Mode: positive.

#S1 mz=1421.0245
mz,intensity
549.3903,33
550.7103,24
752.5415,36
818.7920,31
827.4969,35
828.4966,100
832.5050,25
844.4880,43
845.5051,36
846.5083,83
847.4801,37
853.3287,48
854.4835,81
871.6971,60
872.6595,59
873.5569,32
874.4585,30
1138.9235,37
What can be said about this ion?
Best ion formula, uncertain: C77H148NO17P2+. Much of the strong signal is not assigned to this ion. Eluted at 25.7 min.

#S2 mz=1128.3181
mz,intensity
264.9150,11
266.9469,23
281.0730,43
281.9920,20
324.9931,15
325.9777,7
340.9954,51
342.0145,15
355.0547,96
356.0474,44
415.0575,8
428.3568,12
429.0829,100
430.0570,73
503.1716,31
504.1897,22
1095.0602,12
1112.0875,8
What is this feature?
Likely siloxane background ion. A better scan would help confirm this. (p = 0.93). Eluted at 25.7 min.

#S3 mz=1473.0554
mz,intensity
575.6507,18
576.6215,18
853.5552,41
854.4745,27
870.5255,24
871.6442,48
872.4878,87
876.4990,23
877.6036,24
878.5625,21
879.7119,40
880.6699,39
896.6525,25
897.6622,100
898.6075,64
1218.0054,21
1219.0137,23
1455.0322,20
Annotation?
Best ion formula, uncertain: C81H152NO17P2+. Much of the strong signal is not assigned to this ion. Eluted at 25.7 min.

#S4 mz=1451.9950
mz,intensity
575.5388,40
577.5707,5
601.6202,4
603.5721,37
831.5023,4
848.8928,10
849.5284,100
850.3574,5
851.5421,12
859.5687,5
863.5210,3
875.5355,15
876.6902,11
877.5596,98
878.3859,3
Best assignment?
Best ion formula, uncertain: C79H146NaO17P2+. A better scan would help confirm this. Much of the strong signal is not assigned to this ion. Eluted at 25.8 min.

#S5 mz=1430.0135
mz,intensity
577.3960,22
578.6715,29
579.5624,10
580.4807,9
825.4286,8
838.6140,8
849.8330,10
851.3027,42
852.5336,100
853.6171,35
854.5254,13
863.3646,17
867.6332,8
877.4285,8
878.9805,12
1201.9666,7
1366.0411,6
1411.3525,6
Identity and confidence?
Best ion formula, uncertain: C79H147O17P2+. Another ion of the same compound would help confirm this. Much of the strong signal is not assigned to this ion. Eluted at 25.8 min.

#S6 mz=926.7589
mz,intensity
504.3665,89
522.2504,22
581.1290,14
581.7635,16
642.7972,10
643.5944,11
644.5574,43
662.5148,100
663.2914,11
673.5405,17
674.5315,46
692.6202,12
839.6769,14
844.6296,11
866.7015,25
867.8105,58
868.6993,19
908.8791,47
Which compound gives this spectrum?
Best ion formula, uncertain: C54H105NO8P+. Another ion of the same compound would help confirm this. Eluted at 25.8 min.

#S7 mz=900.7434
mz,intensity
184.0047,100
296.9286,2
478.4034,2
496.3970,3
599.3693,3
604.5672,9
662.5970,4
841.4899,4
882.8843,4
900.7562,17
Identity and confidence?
Best ion formula, uncertain: C52H103NO8P+. A better scan would help confirm this. Eluted at 25.9 min.

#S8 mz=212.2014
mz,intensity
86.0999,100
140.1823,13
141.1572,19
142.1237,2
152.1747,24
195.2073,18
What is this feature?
Best ion formula, uncertain: C13H26NO+. Much of the strong signal is not assigned to this ion. Eluted at 25.9 min.

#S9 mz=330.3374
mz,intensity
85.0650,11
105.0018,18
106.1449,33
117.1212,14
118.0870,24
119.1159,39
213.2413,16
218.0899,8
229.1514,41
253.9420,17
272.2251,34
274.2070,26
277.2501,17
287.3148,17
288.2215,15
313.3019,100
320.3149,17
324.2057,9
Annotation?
Best ion formula, uncertain: C20H44NO2+. Much of the strong signal is not assigned to this ion. Eluted at 25.9 min.

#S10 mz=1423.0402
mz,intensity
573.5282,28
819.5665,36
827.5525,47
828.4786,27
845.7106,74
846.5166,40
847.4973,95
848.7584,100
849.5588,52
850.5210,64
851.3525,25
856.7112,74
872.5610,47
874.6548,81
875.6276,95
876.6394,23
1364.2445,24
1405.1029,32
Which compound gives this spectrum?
Best ion formula, uncertain: C77H150NO17P2+. Much of the strong signal is not assigned to this ion. Eluted at 25.9 min.

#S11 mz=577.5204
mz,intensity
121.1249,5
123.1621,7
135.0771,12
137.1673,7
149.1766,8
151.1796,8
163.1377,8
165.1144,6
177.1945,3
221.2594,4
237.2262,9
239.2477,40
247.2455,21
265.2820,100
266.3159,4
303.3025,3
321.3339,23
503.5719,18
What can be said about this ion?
The ion is C37H69O4+. A better scan would help confirm this. Much of the strong signal is not assigned to this ion. Eluted at 25.9 min.

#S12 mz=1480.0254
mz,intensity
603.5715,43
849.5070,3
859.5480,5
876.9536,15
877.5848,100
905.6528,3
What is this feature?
Best ion formula, uncertain: C81H150NaO17P2+. A better scan would help confirm this. Much of the strong signal is not assigned to this ion. Eluted at 26.0 min.

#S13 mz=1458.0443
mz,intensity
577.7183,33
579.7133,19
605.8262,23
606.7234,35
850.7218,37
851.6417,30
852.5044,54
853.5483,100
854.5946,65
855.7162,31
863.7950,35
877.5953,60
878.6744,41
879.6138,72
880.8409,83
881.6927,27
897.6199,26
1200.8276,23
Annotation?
Best ion formula, uncertain: C81H151O17P2+. Another ion of the same compound would help confirm this. Much of the strong signal is not assigned to this ion. Eluted at 26.0 min.

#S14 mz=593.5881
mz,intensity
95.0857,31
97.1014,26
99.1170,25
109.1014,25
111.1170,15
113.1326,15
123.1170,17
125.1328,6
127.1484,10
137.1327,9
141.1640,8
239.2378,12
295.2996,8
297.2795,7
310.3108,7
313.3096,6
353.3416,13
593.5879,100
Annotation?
Best ion formula, uncertain: C39H77O3+. Another ion of the same compound would help confirm this. (p = 0.58). Eluted at 26.0 min.
Fragment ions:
m/z 95.0857 C7H11+
m/z 97.1014 C7H13+
m/z 99.1170 C7H15+
m/z 109.1014 C8H13+
m/z 111.1170 C8H15+
m/z 113.1326 C8H17+
m/z 123.1170 C9H15+
m/z 125.1328 C9H17+
m/z 127.1484 C9H19+
m/z 137.1327 C10H17+
m/z 141.1640 C10H21+
m/z 239.2378 C16H31O+
m/z 295.2996 C20H39O+
m/z 297.2795 C19H37O2+
m/z 353.3416 C23H45O2+
m/z 593.5879 C39H77O3+ precursor

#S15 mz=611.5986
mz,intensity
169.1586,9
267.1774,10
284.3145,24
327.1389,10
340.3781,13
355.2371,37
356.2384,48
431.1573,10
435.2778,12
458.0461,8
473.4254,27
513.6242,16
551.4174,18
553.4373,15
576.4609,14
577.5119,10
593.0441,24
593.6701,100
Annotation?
The ion is C39H79O4+. A better scan would help confirm this. Much of the strong signal is not assigned to this ion. Eluted at 26.1 min.

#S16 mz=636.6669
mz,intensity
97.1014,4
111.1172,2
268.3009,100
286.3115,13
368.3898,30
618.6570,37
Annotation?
Tentatively N-[(2S,3R)-3-hydroxyoctadecan-2-yl]tetracosanamide, CCCCCCCCCCCCCCCCCCCCCCCC(=O)NC(C)C(O)CCCCCCCCCCCCCCC or a related isomer (C42H85NO2, [M+H]+). (p = 0.53). Eluted at 26.1 min.
Fragment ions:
m/z 97.1014 C7H13+
m/z 268.3009 C18H38N+
m/z 286.3115 C18H40NO+
m/z 368.3898 C24H50NO+
m/z 618.6570 C42H84NO+ loss of H2O
Ranked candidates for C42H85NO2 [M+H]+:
53% N-[(2S,3R)-3-hydroxyoctadecan-2-yl]tetracosanamide, CCCCCCCCCCCCCCCCCCCCCCCC(=O)NC(C)C(O)CCCCCCCCCCCCCCC
5% N-(1-hydroxyoctadecan-2-yl)tetracosanamide, CCCCCCCCCCCCCCCCCCCCCCCC(=O)NC(CO)CCCCCCCCCCCCCCCC
42% not listed

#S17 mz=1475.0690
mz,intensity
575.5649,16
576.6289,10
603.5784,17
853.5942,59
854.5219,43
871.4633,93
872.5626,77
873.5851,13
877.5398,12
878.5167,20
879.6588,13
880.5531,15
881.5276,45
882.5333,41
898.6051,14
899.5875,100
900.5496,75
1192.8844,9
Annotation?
Best ion formula, uncertain: C81H154NO17P2+. A better scan would help confirm this. Much of the strong signal is not assigned to this ion. Eluted at 26.2 min.

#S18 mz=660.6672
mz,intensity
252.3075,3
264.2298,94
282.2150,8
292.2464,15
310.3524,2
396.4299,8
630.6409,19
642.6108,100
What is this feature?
The ion is C44H86NO2+. A better scan would help confirm this. Much of the strong signal is not assigned to this ion. Eluted at 26.2 min.

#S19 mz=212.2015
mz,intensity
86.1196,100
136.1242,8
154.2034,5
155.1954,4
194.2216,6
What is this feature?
Best ion formula, uncertain: C13H26NO+. Much of the strong signal is not assigned to this ion. Eluted at 26.3 min.

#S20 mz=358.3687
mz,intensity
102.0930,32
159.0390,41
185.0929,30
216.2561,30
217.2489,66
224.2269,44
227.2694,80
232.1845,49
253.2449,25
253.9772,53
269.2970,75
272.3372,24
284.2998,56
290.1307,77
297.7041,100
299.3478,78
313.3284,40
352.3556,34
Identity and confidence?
Best ion formula, uncertain: C22H48NO2+. Eluted at 26.3 min.

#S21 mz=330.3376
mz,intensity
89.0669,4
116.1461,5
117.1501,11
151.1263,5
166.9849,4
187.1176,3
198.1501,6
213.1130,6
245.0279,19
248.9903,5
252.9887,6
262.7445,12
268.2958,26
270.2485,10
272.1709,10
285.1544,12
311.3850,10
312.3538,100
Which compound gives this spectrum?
Best ion formula, uncertain: C20H44NO2+. Much of the strong signal is not assigned to this ion. Eluted at 26.4 min.

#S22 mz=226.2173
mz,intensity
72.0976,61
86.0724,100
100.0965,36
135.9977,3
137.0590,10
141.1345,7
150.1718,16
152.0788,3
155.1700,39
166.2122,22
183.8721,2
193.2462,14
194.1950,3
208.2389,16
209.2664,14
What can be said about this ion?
Best ion formula, uncertain: C14H28NO+. A better scan would help confirm this. Much of the strong signal is not assigned to this ion. Eluted at 26.4 min.

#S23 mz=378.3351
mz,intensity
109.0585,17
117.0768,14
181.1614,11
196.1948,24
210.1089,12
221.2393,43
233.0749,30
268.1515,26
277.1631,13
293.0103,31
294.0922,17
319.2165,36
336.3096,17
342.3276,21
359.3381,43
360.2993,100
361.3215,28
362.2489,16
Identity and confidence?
Best ion formula, uncertain: C22H45NNaO2+. Another ion of the same compound would help confirm this. Much of the strong signal is not assigned to this ion. Eluted at 26.4 min.

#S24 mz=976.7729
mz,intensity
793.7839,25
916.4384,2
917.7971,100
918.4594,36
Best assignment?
Best ion formula, uncertain: C56H108NNaO8P+. A better scan would help confirm this. Eluted at 26.5 min.

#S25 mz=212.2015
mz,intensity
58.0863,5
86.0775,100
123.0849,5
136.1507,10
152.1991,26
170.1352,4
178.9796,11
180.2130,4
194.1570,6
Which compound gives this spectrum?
Best ion formula, uncertain: C13H26NO+. Much of the strong signal is not assigned to this ion. Eluted at 26.6 min.

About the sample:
Organism or sample type: Homo sapiens
Acquired on: LTQ Orbitrap Velos
Sample: material: cells; strain: HEK293T; treatment: viral protein N plasmid; time: 48 h
Study: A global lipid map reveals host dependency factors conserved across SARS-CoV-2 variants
